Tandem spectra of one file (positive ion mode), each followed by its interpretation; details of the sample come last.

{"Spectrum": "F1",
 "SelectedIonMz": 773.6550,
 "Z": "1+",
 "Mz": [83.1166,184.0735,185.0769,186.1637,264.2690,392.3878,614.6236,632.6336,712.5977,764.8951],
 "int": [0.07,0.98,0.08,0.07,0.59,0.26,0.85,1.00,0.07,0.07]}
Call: The ion is C44H90N2O6P+. It comes off at 13.0 min. Energy setting: 25.

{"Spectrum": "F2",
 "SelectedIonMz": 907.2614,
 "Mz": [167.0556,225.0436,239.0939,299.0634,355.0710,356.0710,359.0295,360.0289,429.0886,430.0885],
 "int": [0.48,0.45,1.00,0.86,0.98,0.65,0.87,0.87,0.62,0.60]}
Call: Reads as siloxane background ion. (p = 0.95). It comes off at 13.4 min. Energy setting: 25.

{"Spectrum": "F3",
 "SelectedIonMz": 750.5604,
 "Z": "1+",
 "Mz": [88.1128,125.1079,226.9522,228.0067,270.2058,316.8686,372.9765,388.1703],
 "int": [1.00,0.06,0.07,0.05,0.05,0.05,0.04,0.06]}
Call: Small ions: 125.1079 C7H13N2+, 88.1128 C5H14N+. No confident formula. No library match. It comes off at 14.2 min. Energy setting: 25.

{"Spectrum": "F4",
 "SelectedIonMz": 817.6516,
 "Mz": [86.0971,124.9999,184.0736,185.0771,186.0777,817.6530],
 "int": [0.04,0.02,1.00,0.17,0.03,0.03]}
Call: [M+H]+ of PC 38:1, C46H90NO8P. The selected precursor is its M+1 isotope peak. (p = 0.93). It comes off at 12.0 min. Energy setting: 25.

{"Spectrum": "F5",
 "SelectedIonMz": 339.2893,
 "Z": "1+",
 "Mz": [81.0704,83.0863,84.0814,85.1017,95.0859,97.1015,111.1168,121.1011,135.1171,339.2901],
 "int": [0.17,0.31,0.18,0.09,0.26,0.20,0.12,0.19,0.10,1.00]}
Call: Small ions: 135.1171 C10H15+, 97.1015 C7H13+, 95.0859 C7H11+, 85.1017 C6H13+, 84.0814 C5H10N+, 83.0863 C6H11+, 81.0704 C6H9+. No confident formula. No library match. It comes off at 11.7 min. Energy setting: 25.

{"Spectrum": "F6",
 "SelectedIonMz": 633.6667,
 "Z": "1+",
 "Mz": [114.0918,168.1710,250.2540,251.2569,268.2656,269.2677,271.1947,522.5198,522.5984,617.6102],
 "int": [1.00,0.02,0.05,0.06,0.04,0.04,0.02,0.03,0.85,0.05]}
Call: Tentative formulas, best first: C42H85N2O+ (score 0.61, explains 69%). Top candidate: [M+H]+ of C42H84N2O. Under C42H85N2O+: main product ions: 522.5984 C36H76N+, 268.2656 C17H34NO+, 250.2540 C17H32N+, 114.0918 C6H12NO+. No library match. It comes off at 11.9 min. Energy setting: 25.

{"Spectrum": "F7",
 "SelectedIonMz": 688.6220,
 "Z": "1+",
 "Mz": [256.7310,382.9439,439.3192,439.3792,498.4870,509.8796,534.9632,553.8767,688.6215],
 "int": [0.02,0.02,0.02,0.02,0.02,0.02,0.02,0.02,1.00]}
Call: Reads as inorganic or metal-containing ion. (p = 0.65). It comes off at 12.4 min. Energy setting: 25.

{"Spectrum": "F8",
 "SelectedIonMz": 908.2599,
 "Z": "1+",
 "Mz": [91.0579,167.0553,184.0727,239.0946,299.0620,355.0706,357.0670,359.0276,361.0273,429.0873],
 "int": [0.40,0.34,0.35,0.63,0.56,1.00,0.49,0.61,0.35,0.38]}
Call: Reads as siloxane background ion. (p = 0.95). It comes off at 13.4 min. Energy setting: 25.

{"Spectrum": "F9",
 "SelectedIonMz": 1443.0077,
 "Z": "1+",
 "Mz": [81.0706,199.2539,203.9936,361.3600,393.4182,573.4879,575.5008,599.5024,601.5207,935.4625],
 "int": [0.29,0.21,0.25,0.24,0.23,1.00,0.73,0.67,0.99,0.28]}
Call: The ion is C79H146NO17P2+. Much of the strong signal is not assigned to this ion. It comes off at 15.2 min. Energy setting: 25.

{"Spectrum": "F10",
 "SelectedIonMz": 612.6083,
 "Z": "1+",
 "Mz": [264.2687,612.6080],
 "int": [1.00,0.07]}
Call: The ion is C42H78NO+. This ion alone may not settle the call. It comes off at 13.0 min. Energy setting: 25.

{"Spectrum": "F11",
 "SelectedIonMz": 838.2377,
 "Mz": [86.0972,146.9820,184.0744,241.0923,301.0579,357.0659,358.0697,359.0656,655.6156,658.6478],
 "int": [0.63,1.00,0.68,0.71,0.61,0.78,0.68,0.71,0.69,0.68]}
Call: Small ions: 86.0972 C5H12N+. No confident formula. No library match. It comes off at 12.5 min. Energy setting: 25.

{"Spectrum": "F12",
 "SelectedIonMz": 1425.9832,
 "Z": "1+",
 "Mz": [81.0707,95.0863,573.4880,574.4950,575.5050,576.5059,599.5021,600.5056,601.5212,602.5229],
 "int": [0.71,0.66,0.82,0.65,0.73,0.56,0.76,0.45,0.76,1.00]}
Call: Small ions: 95.0863 C7H11+, 81.0707 C6H9+. No confident formula. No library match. It comes off at 15.2 min. Energy setting: 25.

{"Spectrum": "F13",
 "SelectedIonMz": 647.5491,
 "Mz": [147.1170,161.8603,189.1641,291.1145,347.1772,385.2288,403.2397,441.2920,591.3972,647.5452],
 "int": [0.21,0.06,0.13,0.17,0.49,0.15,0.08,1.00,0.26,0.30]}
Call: Ion formula probably C39H74NaO5+. The selected precursor is its M+2 isotope peak. The spectrum may be mixed. It comes off at 12.7 min. Energy setting: 25.

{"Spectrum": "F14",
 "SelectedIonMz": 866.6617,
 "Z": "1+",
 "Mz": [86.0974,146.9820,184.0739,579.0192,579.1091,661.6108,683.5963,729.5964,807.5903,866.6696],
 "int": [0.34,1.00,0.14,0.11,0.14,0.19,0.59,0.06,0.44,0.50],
 "ion": ["C5H12N+","C2H5NaO4P+","","","","","C43H80NaO4+","","C45H85NaO8P+ (C3H9N lost)","precursor"]}
Call: Likely the lipid PC 40:1 (C48H94NO8P, [M+Na]+). This ion alone may not settle the call. (p = 0.79). It comes off at 12.9 min. Energy setting: 25.

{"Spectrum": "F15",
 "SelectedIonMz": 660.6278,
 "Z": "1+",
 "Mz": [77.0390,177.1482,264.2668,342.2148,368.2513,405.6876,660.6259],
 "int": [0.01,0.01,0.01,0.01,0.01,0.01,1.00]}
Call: The ion is C41H83NNaO3+. This ion alone may not settle the call. It comes off at 13.9 min. Energy setting: 25.

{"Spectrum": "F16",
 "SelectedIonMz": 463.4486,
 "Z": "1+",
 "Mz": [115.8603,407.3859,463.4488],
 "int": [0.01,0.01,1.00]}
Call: Ion formula probably C27H55N6+. It comes off at 12.0 min. Energy setting: 25.

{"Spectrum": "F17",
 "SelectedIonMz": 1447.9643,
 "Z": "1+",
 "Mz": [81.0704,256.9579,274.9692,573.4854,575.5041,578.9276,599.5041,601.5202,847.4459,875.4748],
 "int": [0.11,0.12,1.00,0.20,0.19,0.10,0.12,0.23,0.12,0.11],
 "ion": ["C6H9+","","","","","","","","",""]}
Call: Likely the lipid CL 70:6 (C79H142O17P2, [M+Na]+). This ion alone may not settle the call. (p = 0.74). It comes off at 15.2 min. Energy setting: 25.

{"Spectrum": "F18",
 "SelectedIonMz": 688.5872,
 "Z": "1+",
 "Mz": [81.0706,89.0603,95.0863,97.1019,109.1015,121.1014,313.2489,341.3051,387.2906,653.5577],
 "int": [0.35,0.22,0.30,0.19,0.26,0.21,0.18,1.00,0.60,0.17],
 "ion": ["C6H9+","","C7H11+","C7H13+","C8H13+","C9H13+","","","C25H39O3+",""]}
Call: The ion is C43H78NO5+. Likely class: Glycerolipids. (p = 1.00). It comes off at 11.7 min. Energy setting: 25.

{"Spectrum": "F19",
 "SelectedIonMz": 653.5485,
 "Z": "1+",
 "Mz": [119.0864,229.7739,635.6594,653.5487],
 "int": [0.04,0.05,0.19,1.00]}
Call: The ion is C41H74NaO4+. This ion alone may not settle the call. It comes off at 12.7 min. Energy setting: 25.

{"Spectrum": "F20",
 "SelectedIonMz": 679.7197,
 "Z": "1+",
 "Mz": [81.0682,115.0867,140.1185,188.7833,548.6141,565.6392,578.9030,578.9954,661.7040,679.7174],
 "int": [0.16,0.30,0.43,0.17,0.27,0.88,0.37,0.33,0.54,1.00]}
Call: Reads as inorganic or metal-containing ion. (p = 0.80). It comes off at 15.0 min. Energy setting: 25.

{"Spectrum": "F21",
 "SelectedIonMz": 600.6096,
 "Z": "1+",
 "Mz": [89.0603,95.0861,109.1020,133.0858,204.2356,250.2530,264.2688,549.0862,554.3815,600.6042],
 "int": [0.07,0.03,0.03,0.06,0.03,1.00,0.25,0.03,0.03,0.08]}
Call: Ion formula probably C41H78NO+. It comes off at 13.6 min. Energy setting: 25.

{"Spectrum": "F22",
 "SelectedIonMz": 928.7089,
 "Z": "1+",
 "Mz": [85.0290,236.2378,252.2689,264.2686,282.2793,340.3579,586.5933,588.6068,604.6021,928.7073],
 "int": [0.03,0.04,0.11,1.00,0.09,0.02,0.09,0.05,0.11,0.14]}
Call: The ion is C52H98NO12+. It comes off at 11.6 min. Energy setting: 25.

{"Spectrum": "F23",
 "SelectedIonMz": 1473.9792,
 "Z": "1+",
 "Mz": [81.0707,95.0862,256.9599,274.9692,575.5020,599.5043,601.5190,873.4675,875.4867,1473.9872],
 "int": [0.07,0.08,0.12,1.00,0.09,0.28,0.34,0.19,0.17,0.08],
 "ion": ["C6H9+","C7H11+","C3H8NaO8P2+","","","","","","","precursor"]}
Call: Likely the lipid CL 72:7 (C81H144O17P2, [M+Na]+). (p = 0.72). It comes off at 15.3 min. Energy setting: 25.

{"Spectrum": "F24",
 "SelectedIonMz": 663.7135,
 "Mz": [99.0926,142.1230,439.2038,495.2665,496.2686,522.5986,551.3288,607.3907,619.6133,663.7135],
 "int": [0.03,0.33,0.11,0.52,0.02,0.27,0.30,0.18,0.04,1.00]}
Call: Small ions: 142.1230 C8H16NO+, 99.0926 C5H11N2+. No confident formula. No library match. It comes off at 12.6 min. Energy setting: 25.

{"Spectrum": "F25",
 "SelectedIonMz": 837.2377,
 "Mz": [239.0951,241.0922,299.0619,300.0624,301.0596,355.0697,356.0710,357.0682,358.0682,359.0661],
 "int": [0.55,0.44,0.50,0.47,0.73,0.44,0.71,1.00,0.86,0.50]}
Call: No confident formula. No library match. It comes off at 12.4 min. Energy setting: 25.

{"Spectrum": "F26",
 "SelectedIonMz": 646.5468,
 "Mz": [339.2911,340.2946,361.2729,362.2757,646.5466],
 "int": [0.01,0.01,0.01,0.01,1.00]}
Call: Ion formula probably C39H74NaO5+. The selected precursor is its M+1 isotope peak. (p = 0.86). It comes off at 12.8 min. Energy setting: 25.

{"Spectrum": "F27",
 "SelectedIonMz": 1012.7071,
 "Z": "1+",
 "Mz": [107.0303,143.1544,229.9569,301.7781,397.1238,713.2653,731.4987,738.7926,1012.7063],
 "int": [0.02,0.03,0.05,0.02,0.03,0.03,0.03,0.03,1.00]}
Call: Ion formula probably C54H103KNO13+. This ion alone may not settle the call. It comes off at 12.6 min. Energy setting: 25.

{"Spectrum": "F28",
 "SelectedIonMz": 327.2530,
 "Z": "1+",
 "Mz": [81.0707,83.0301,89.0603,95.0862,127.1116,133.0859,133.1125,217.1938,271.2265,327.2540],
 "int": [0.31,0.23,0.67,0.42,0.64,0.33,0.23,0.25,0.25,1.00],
 "ion": ["C6H9+","","","C7H11+","C8H15O+","","","","","precursor"]}
Call: Ion formula probably C19H35O4+. (p = 0.89). It comes off at 13.4 min. Energy setting: 25.
Candidates, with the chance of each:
- bempedoic acid, CC(C)(CCCCCC(O)CCCCCC(C)(C)C(=O)O)C(=O)O as [M+H-H2O]+, p=0.10
- Avocadyne Acetate, C#CCCCCCCCCCCCC(O)CC(O)COC(C)=O as [M+H]+, p=0.04
- Avocadyne 2-acetate, C#CCCCCCCCCCCCC(O)CC(CO)OC(C)=O as [M+H]+, p=0.04
- not listed, p=0.82

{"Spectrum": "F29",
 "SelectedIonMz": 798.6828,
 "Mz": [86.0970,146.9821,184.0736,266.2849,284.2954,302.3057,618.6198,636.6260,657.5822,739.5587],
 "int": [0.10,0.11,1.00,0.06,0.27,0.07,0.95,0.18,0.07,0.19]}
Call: Small ions: 86.0970 C5H12N+. No confident formula. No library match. It comes off at 11.8 min. Energy setting: 25.

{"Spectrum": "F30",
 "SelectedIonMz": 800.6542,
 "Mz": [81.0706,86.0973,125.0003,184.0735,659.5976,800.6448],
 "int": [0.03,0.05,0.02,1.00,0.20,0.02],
 "ion": ["","C5H12N+","","C5H15NO4P+","",""]}
Call: Likely the lipid PC O-38:2 (C46H90NO7P, [M+H]+). (p = 0.86) The spectrum may be mixed. It comes off at 12.3 min. Energy setting: 25.

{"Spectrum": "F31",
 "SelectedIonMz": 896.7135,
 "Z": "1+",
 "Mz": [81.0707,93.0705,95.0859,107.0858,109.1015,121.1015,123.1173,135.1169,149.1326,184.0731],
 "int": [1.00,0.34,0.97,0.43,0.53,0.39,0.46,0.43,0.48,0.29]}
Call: Small ions: 123.1173 C9H15+, 121.1015 C9H13+, 109.1015 C8H13+, 107.0858 C8H11+, 95.0859 C7H11+, 93.0705 C7H9+, 81.0707 C6H9+. No confident formula. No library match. It comes off at 15.2 min. Energy setting: 25.

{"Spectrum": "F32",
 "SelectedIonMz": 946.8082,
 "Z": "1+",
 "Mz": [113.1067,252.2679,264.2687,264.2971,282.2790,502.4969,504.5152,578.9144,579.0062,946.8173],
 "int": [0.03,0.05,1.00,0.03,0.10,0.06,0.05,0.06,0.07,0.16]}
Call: Ion formula probably C58H108NO8+. It comes off at 14.4 min. Energy setting: 25.

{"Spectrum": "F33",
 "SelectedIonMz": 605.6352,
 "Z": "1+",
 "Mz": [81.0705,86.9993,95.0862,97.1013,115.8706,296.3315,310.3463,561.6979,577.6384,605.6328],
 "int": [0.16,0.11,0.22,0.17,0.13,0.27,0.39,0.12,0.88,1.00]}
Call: Small ions: 97.1013 C7H13+, 95.0862 C7H11+, 81.0705 C6H9+. No confident formula. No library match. It comes off at 15.1 min. Energy setting: 25.

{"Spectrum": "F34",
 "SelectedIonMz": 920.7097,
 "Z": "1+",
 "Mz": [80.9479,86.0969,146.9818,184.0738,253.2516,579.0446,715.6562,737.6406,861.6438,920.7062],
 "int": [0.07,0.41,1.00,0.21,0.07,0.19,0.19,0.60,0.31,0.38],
 "ion": ["","C5H12N+","C2H5NaO4P+","","","","","","","precursor"]}
Call: Ion formula probably C52H100NNaO8P+. (p = 0.66). It comes off at 13.8 min. Energy setting: 25.

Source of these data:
Organism: Homo sapiens
Acquired on: Thermo Q Exactive Orbitrap
Run details: extract: methanol-chloroform lipid extraction; medium: DMEM with 10% fetal bovine serum; material: renal cancer cells; method: positive ion mode; genotype: STBD1 knockdown (shSTBD1); strain: RCC4
Project: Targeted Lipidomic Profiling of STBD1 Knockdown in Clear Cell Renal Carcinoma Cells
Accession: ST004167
